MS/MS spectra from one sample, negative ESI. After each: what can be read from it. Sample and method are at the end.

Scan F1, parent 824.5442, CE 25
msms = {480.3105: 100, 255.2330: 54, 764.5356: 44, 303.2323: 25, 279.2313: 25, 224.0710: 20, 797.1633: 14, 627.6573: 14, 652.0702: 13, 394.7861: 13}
Lipid PC 36:5 (C44H78NO8P, [M+HCOO]-); chains and positions are not fixed. This scan alone may not settle the call. Estimated probability 0.91. Retention 8.4 min.
Assigned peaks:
- 764.5356 C44H77O8P-•
- 480.3105 C23H47NO7P-
- 303.2323 C20H31O2-
- 255.2330 C16H31O2-
- 224.0710 C14H10NO2-

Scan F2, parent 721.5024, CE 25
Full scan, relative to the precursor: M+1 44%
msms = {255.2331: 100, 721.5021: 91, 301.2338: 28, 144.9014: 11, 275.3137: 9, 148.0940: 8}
Tentative composition C38H74O10P-. Retention 8.2 min.
Assigned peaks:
- 721.5021 C38H74O10P- (precursor)
- 255.2331 C16H31O2-

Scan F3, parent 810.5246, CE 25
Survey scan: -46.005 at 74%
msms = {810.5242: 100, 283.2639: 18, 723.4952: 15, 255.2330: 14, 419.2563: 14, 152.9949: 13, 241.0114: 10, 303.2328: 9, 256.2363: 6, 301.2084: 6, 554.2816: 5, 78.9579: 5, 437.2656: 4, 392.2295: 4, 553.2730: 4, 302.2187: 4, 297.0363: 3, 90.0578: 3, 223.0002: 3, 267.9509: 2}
Ion formula C41H78O13P-; adduct and structure open. The selected precursor is its M+1 isotope peak. Estimated probability 0.91. Retention 8.4 min.

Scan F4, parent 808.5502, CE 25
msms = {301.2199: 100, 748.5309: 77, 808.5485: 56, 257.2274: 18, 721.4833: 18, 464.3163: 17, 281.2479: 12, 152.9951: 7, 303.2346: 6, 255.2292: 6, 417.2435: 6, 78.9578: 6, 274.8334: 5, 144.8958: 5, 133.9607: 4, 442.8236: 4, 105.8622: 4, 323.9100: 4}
Ion formula C45H79NO9P-; adduct and structure open. Retention 8.4 min.

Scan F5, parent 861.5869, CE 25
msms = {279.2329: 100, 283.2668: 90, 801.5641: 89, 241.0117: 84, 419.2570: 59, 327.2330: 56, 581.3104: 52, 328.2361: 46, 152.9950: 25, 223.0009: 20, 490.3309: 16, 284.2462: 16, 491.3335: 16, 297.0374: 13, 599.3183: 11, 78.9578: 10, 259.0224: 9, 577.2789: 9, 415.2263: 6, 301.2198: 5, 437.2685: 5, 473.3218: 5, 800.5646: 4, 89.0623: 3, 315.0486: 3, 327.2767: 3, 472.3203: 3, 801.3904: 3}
Likely the lipid PC O-40:8 (C48H82NO7P, [M+HCOO]-). The selected precursor is its M+1 isotope peak. Estimated probability 0.85. The spectrum may be mixed. Retention 8.9 min.

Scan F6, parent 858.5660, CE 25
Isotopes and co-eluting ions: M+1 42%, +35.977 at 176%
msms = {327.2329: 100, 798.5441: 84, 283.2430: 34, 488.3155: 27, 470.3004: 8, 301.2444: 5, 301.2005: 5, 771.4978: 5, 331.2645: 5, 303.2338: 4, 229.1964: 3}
Tentatively the lipid PC O-40:9 (C48H80NO7P, [M+HCOO]-). Estimated probability 0.69. Retention 8.0 min.
Assigned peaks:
- 798.5441 C47H77NO7P- (C2H4O2 lost)
- 771.4978 C45H72O8P- (C4H9NO lost)
- 331.2645 C22H35O2-
- 327.2329 C22H31O2-
- 283.2430 C21H31-

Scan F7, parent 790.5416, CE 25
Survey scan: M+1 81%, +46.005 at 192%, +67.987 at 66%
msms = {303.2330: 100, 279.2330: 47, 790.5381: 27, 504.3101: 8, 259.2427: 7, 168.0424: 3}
Likely formula C45H78NO8P ([M-H]-, ion C45H77NO8P-). Likely class: Glycerophospholipids. Estimated probability 0.97. Retention 7.8 min.
Structure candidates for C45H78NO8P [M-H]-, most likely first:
- PE-NMe2(20:4(5Z,8Z,11Z,14Z)/18:2(9Z,12Z)), CCCCCC=CCC=CCC=CCC=CCCCC(=O)OCC(COP(=O)(O)OCCN(C)C)OC(=O)CCCCCCCC=CCC=CCCCCC (0.30)
- PE-NMe2(18:2(9Z,12Z)/20:4(5Z,8Z,11Z,14Z)), CCCCCC=CCC=CCC=CCC=CCCCC(=O)OC(COC(=O)CCCCCCCC=CCC=CCCCCC)COP(=O)(O)OCCN(C)C (0.29)
- not listed (0.41)
Assigned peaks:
- 790.5381 C45H77NO8P- (precursor)
- 504.3101 C25H47NO7P-
- 303.2330 C20H31O2-
- 279.2330 C18H31O2-
- 259.2427 C19H31-

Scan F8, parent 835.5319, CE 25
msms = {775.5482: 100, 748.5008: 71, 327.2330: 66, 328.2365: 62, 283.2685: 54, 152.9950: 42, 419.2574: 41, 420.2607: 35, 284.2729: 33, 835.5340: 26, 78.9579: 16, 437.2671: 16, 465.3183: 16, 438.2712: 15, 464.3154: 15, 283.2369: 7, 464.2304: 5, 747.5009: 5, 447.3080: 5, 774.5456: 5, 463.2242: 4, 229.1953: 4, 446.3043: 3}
Ion formula C46H77NO10P-; adduct and structure open. The selected precursor is its M+1 isotope peak. The spectrum may be mixed. Retention 8.8 min.

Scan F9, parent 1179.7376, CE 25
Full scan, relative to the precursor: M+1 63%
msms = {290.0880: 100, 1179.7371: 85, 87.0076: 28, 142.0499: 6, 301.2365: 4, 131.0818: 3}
Likely formula C59H108N2O21 ([M-H]-, ion C59H107N2O21-). Estimated probability 0.92. Retention 8.3 min.
Structure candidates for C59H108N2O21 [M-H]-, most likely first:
- GM3 d18:1/18:0, CCCCCCCCCCCCCC=CC(O)C(COC1OC(CO)C(OC2OC(CO)C(O)C(OC3(C(=O)O)CC(O)C(NC(C)=O)C(C(O)C(O)CO)O3)C2O)C(O)C1O)NC(=O)CCCCCCCCCCCCCCCCC (0.27)
- GM3 d20:1/16:0, CCCCCCCCCCCCCCCC=CC(O)C(COC1OC(CO)C(OC2OC(CO)C(O)C(OC3(C(=O)O)CC(O)C(NC(C)=O)C(C(O)C(O)CO)O3)C2O)C(O)C1O)NC(=O)CCCCCCCCCCCCCCC (0.13)
- CCCCCCCCCCCCCCCCC=CC(O)C(COC1OC(CO)C(OC2OC(CO)C(O)C(OC3(C(=O)O)CC(O)C(NC(C)=O)C(C(O)C(O)CO)O3)C2O)C(O)C1O)NC(=O)CCCCCCCCCCCCCC (0.04)
- CCCCCCCCCCCCCCCCCC=CC(O)C(COC1OC(CO)C(OC2OC(CO)C(O)C(OC3(C(=O)O)CC(O)C(NC(C)=O)C(C(O)C(O)CO)O3)C2O)C(O)C1O)NC(=O)CCCCCCCCCCCCC (0.04)
- CCCCCCCCCCC=CC(O)C(COC1OC(CO)C(OC2OC(CO)C(O)C(OC3(C(=O)O)CC(O)C(NC(C)=O)C(C(O)C(O)CO)O3)C2O)C(O)C1O)NC(=O)CCCCCCCCCCCCCCCCCCCC (0.03)
- not listed (0.49)
Assigned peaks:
- 1179.7371 C59H107N2O21- (precursor)
- 290.0880 C11H16NO8-
- 142.0499 C6H8NO3-

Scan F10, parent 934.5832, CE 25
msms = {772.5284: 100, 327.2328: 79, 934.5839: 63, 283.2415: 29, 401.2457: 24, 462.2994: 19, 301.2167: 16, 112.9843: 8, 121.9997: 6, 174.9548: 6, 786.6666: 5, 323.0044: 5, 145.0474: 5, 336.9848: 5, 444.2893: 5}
Tentative composition C51H85NO12P-. Estimated probability 0.68. Retention 8.9 min.
Assigned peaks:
- 934.5839 C51H85NO12P- (precursor)
- 772.5284 C45H75NO7P-
- 462.2994 C23H45NO6P-
- 401.2457 C21H38O5P-
- 327.2328 C22H31O2-
- 301.2167 C20H29O2-

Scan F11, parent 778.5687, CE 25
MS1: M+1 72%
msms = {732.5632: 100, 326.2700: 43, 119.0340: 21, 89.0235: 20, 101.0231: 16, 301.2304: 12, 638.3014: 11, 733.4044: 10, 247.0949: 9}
Ion formula C41H80NO12-; adduct and structure open. This scan alone may not settle the call. Estimated probability 0.96. Retention 8.1 min.
Assigned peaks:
- 732.5632 C40H78NO10- (CH2O2 lost)
- 326.2700 C19H36NO3-
- 119.0340 C4H7O4-
- 89.0235 C3H5O3-

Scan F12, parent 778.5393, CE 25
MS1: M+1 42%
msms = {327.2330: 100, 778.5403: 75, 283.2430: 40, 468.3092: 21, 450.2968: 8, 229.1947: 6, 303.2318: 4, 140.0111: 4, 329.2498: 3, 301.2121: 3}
Likely formula C44H78NO8P ([M-H]-, ion C44H77NO8P-). Estimated probability 0.83. Retention 8.5 min.
Structure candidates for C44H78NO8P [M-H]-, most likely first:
- CCC=CCC=CCC=CCC=CCC=CCC=CCCC(=O)OC(COCCCCCCCCCCCCCCCCCO)COP(=O)(O)OCCN (in silico) (0.12)
- not listed (0.88)
Assigned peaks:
- 778.5403 C44H77NO8P- (precursor)
- 468.3092 C22H47NO7P-
- 327.2330 C22H31O2-
- 303.2318 C20H31O2-
- 283.2430 C21H31-

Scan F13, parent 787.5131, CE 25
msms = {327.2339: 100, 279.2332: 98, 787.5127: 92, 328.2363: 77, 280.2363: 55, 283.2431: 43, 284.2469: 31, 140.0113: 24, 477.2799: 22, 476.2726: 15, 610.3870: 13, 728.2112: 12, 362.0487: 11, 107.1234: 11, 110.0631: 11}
Lipid PE 40:8 (C45H74NO8P, [M-H]-); chains and positions are not fixed. The selected precursor is its M+1 isotope peak. Estimated probability 0.93. Retention 8.3 min.

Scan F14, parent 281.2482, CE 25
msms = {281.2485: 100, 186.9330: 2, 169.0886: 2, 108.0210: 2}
Tentative composition C18H33O2-. This scan alone may not settle the call. Retention 7.9 min.

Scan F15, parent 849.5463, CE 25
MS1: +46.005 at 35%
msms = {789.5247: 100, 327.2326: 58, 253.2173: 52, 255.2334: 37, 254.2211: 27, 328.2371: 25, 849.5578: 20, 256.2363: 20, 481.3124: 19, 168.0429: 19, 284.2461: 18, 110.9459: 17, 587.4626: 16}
Ion formula C47H79NO10P-; adduct and structure open. The selected precursor is its M+1 isotope peak. Retention 7.9 min.

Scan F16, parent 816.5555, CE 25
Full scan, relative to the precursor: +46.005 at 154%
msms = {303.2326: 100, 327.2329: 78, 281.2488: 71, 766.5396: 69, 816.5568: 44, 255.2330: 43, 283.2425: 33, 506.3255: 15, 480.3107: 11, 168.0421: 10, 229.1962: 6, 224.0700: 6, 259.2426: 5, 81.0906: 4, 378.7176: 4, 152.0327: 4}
Likely formula C47H80NO8P ([M-H]-, ion C47H79NO8P-). Likely class: Glycerophospholipids. Estimated probability 0.99. Retention 8.7 min.
Structure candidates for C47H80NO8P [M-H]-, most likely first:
- CCC=CCC=CCC=CCC=CCC=CCC=CCCC(=O)OCC(COP(=O)(O)OCCN(C)C)OC(=O)CCCCCCCC=CCCCCCCCC (0.12)
- CCC=CCC=CCC=CCC=CCC=CCC=CCCC(=O)OC(COC(=O)CCCCCCCC=CCCCCCCCC)COP(=O)(O)OCCN(C)C (0.09)
- CCC=CCC=CCC=CCC=CCC=CCCCC(=O)OCC(COP(=O)(O)OCCN(C)C)OC(=O)CCCCCCCCCC=CCC=CCCCCC (0.04)
- not listed (0.75)
Assigned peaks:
- 816.5568 C47H79NO8P- (precursor)
- 766.5396 C43H77NO8P- (C4H2 lost)
- 506.3255 C25H49NO7P-
- 480.3107 C30H42NO4-
- 327.2329 C22H31O2-
- 303.2326 C20H31O2-
- 283.2425 C21H31-
- 281.2488 C18H33O2-
- 259.2426 C19H31-
- 255.2330 C16H31O2-
- 229.1962 C17H25-
- 224.0700 C7H15NO5P-
- 168.0421 C4H11NO4P-

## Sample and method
Organism: Mus musculus
Acquired on: Thermo Q Exactive Plus Orbitrap
Treatment: 24 h fasting then N-acetylcysteine
Genotype: wild type
Material: liver
Method: negative mode, reversed phase C18
Time: 3 h NAC
Run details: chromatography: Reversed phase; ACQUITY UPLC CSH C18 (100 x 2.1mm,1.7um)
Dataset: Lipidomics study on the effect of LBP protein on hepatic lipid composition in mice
